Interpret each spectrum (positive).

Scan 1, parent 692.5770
strong (>30%): 277.215 [C18H29O2+]
medium (5-30%): 93.069 [C7H9+] 123.117 [C9H15+] 149.131 [C11H17+] 163.148 [C12H19+] 193.120 207.138 [C13H19O2+] 217.194 [C16H25+] 241.195 [C18H25+] 259.205 [C18H27O+] 278.218
weak (<5%): 81.071 95.086 121.101 135.079 135.115 153.091 [C9H13O2+] 221.154 [C14H21O2+]
Interpretation: Best ion formula, uncertain: C42H78NO6+. Retention time: 17.9 min.

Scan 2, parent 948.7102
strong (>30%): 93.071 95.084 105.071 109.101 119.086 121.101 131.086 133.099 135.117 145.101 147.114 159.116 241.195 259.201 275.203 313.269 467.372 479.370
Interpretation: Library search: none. No confident formula. Fragments with one fitting formula: 131.086 C10H11+, 119.086 C9H11+, 109.101 C8H13+. Retention time: 17.7 min.

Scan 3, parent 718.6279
strong (>30%): 121.101 149.131 [C11H17+] 281.188 [C20H25O+]
medium (5-30%): 81.070 [C6H9+] 95.086 [C7H11+] 105.070 [C8H9+] 107.086 [C8H11+] 109.100 [C8H13+] 119.086 [C9H11+] 133.101 147.115 159.116 161.132 175.149 189.163 [C14H21+] 213.128 225.127 [C16H17O+] 253.194 [C19H25+]
Interpretation: Best ion formula, uncertain: C45H84NO5+. Retention time: 18.1 min.

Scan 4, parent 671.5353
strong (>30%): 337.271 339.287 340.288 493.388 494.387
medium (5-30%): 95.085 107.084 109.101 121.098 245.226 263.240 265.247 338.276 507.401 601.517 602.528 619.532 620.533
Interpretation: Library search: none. No confident formula. Fragments with one fitting formula: 109.101 C8H13+, 95.085 C7H11+. Retention time: 17.5 min.

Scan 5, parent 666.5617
strong (>30%): 279.231 [C18H31O2+]
medium (5-30%): 81.071 95.086 [C7H11+] 97.100 [C7H13+] 109.101 [C8H13+] 123.118 135.116 137.131 [C10H17+] 149.132 [C11H17+] 151.149 [C11H19+] 195.137 [C12H19O2+] 209.153 [C13H21O2+] 249.220 [C17H29O+] 261.221 [C18H29O+] 267.229 280.236 319.298 [C22H39O+] 615.533
Interpretation: Best ion formula, uncertain: C40H76NO6+. Retention time: 17.5 min.

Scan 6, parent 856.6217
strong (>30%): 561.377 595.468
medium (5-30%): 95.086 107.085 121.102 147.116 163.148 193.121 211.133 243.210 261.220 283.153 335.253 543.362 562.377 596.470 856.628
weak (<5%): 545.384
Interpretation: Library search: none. No confident formula. Fragments with one fitting formula: 163.148 C12H19+, 107.085 C8H11+, 95.086 C7H11+. Retention time: 18.1 min.

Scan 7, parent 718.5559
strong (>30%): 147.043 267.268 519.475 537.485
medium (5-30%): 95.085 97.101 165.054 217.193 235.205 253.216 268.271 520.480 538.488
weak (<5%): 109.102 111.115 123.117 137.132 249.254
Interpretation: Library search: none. No confident formula. Fragments with one fitting formula: 97.101 C7H13+, 95.085 C7H11+. Retention time: 17.8 min.

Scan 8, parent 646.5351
strong (>30%): 159.116 273.184 [C18H25O2+]
medium (5-30%): 119.085 [C9H11+] 121.102 131.085 [C10H11+] 133.099 145.100 161.129 171.117 [C13H15+] 237.162 [C18H21+] 255.175 [C18H23O+] 274.188
weak (<5%): 107.086 [C8H11+] 117.070 [C9H9+] 153.090 160.119 213.163 [C16H21+] 275.195
Interpretation: Best ion formula, uncertain: C40H72NO5+. Retention time: 17.7 min.

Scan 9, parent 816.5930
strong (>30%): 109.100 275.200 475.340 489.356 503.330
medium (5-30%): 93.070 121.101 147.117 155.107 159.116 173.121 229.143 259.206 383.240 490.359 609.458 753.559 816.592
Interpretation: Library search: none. No confident formula. Fragments with one fitting formula: 155.107 C9H15O2+, 109.100 C8H13+, 93.070 C7H9+. Retention time: 17.6 min.

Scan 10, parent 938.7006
strong (>30%): 121.100 133.102 147.116 161.132 173.133 [C13H17+] 259.206 [C18H27O+] 275.202 593.457 607.432 [C39H59O5+] 885.656 [C57H89O7+]
medium (5-30%): 95.086 [C7H11+] 107.084 119.085 [C9H11+] 157.100 [C12H13+] 257.189 [C18H25O+] 261.222 [C18H29O+] 489.361 [C33H47NO2+•] 867.648 [C57H87O6+]
Interpretation: Best ion formula, uncertain: C57H96NO9+. Retention time: 17.8 min.

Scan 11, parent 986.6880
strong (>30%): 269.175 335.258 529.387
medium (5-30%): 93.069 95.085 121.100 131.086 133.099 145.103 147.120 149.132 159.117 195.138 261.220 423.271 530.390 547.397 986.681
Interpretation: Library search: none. No confident formula. Fragments with one fitting formula: 149.132 C11H17+, 131.086 C10H11+, 95.085 C7H11+, 93.069 C7H9+. Retention time: 17.6 min.

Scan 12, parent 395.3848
strong (>30%): 97.102 125.096 [C8H13O+] 135.117 153.128 163.146 167.144 359.366 [C26H47+] 377.377 [C26H49O+]
medium (5-30%): 83.086 [C6H11+] 121.100 139.111 [C9H15O+] 149.133 [C11H17+] 177.164 [C13H21+] 181.157 191.179 [C14H23+] 195.176 237.217 378.380
Interpretation: Best ion formula, uncertain: C26H51O2+. Class: Fatty Acyls. Retention time: 18.1 min.

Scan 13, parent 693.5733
strong (>30%): 109.102 149.131 255.170 [C13H23N2O3+] 273.184 [C18H25O2+] 274.188 277.218 291.194 [C18H27O3+] 309.205 [C18H29O4+] 550.487
medium (5-30%): 105.070 [C8H9+] 119.085 [C9H11+] 159.125 181.122 [C11H17O2+] 207.137 [C13H19O2+] 221.152 [C14H21O2+] 275.196 [C13H27N2O4+] 278.218 549.490
Interpretation: The ion is C41H77N2O6+. This ion alone may not settle the call. Retention time: 18.1 min.

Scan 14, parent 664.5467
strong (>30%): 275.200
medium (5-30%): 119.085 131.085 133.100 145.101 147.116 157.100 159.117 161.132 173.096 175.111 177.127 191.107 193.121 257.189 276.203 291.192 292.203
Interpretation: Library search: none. No confident formula. Fragments with one fitting formula: 157.100 C12H13+, 131.085 C10H11+, 119.085 C9H11+. Retention time: 17.9 min.

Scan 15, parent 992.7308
strong (>30%): 81.070 [C6H9+] 93.070 [C7H9+] 95.085 [C7H11+] 107.085 [C8H11+] 109.101 [C8H13+] 119.086 [C9H11+] 121.100 133.101 135.116 147.117 149.132 [C11H17+] 159.116 173.128 229.146 [C15H19NO+•] 259.205 [C18H27O+] 261.219 [C18H29O+] 263.235 [C18H31O+] 992.743 [precursor]
Interpretation: Best ion formula, uncertain: C57H102NO12+. Retention time: 17.4 min.

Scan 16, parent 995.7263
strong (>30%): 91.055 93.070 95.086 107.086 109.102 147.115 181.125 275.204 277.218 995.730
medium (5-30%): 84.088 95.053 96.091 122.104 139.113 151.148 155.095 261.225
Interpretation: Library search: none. No confident formula. Fragments with one fitting formula: 151.148 C11H19+, 95.086 C7H11+, 93.070 C7H9+. Retention time: 18.0 min.

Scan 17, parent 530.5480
strong (>30%): 477.500 [C33H65O+]
medium (5-30%): 95.086 97.101 [C7H13+] 109.103 111.117 [C8H15+] 123.117 [C9H15+] 125.131 [C9H17+] 249.255 263.274 [C19H35+] 459.491 [C33H63+] 478.504
weak (<5%): 81.072 83.086 [C6H11+] 137.131 139.148 [C10H19+] 151.147 [C11H19+] 167.178 277.284
Interpretation: Best ion formula, uncertain: C33H72NO3+. This ion alone may not settle the call. Retention time: 18.1 min.

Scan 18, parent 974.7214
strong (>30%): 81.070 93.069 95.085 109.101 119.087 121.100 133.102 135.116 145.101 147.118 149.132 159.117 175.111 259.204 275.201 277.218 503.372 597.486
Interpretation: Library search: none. No confident formula. Fragments with one fitting formula: 149.132 C11H17+, 109.101 C8H13+, 95.085 C7H11+, 93.069 C7H9+, 81.070 C6H9+. Retention time: 17.8 min.

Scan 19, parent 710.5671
strong (>30%): 383.330 [C27H43O+]
medium (5-30%): 81.070 [C6H9+] 109.101 [C8H13+] 121.102 145.101 147.116 149.133 [C11H17+] 159.119 161.131 163.146 175.149 177.164 [C13H21+] 189.163 [C14H21+] 191.180 203.179 [C15H23+] 217.194 [C16H25+] 365.320 [C27H41+] 384.332
Interpretation: Best ion formula, uncertain: C45H76NO5+. Retention time: 18.0 min.

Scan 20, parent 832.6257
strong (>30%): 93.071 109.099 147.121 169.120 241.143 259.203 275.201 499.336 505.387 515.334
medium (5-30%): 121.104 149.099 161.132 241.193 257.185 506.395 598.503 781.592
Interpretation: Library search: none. No confident formula. Fragments with one fitting formula: 93.071 C7H9+. Retention time: 18.0 min.

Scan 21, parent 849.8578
strong (>30%): 407.423 [C28H55O+] 425.434 [C28H57O2+]
medium (5-30%): 141.128 [C9H17O+] 408.426 426.437
weak (<5%): 97.100 111.115 123.117 [C9H15+] 389.416
Interpretation: Best ion formula, uncertain: C56H113O4+. This ion alone may not settle the call. Retention time: 17.4 min.

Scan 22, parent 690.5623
strong (>30%): 133.101 161.132 239.179 [C18H23+] 275.199 [C18H27O2+]
medium (5-30%): 95.086 [C7H11+] 105.069 [C8H9+] 107.085 [C8H11+] 109.100 [C8H13+] 119.086 [C9H11+] 121.100 147.116 159.117 171.116 [C13H15+] 173.133 [C13H17+] 197.132 [C15H17+] 229.158 [C16H21O+] 257.190 [C18H25O+] 276.204
Interpretation: Best ion formula, uncertain: C42H76NO6+. Retention time: 17.4 min.

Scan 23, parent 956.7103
strong (>30%): 133.100 257.190 [C18H25O+] 259.203 275.201 [C18H27O2+] 595.467 [C39H63O4+] 611.463 [C39H63O5+]
medium (5-30%): 107.085 [C8H11+] 109.101 [C8H13+] 121.102 147.117 337.272 [C21H37O3+] 349.236 [C21H33O4+] 531.401 [C33H55O5+] 607.425 609.446 [C39H61O5+] 612.472 [C39H64O5+•] 887.679 956.710 [precursor]
Interpretation: Best ion formula, uncertain: C57H98NO10+. Retention time: 17.8 min.

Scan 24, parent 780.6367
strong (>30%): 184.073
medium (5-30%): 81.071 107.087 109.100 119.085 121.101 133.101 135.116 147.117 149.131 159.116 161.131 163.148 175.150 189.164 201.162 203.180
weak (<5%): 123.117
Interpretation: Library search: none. No confident formula. Fragments with one fitting formula: 163.148 C12H19+, 149.131 C11H17+, 119.085 C9H11+. Retention time: 17.7 min.

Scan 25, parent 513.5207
strong (>30%): 477.502 [C33H65O+]
medium (5-30%): 81.071 83.085 [C6H11+] 95.086 [C7H11+] 97.101 [C7H13+] 109.101 [C8H13+] 111.117 [C8H15+] 123.116 [C9H15+] 125.132 [C9H17+] 137.132 [C10H17+] 139.150 151.151 225.217 249.254 459.492 [C33H63+] 478.502
weak (<5%): 167.177 277.288 [C20H37+]
Interpretation: Likely formula C33H68O3 ([M+H]+, ion C33H69O3+). Retention time: 18.1 min.
Candidates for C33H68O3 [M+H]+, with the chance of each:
- 0.09 4-methyldotriacontane-3,9,11-triol, CCCCCCCCCCCCCCCCCCCCCC(O)CC(O)CCCCC(C)C(O)CC
- 0.07 CC(C)(C)CCCC(O)CCCCCCCC(CCO)CCCCCCCC(O)CCCC(C)(C)C
- 0.05 11-undecyldocosane-10,11,12-triol, CCCCCCCCCCCC(O)(C(O)CCCCCCCCC)C(O)CCCCCCCCCC
- 0.03 2-triacontan-14-ylpropane-1,2,3-triol, CCCCCCCCCCCCCCCCC(CCCCCCCCCCCCC)C(O)(CO)CO
- 0.76 other

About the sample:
Source given for the study: eudicotyledons
MS platform: Maxis II q-TOF
Preparation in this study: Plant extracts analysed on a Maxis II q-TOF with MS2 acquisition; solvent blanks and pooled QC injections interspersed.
Project: Various plant parts
Repository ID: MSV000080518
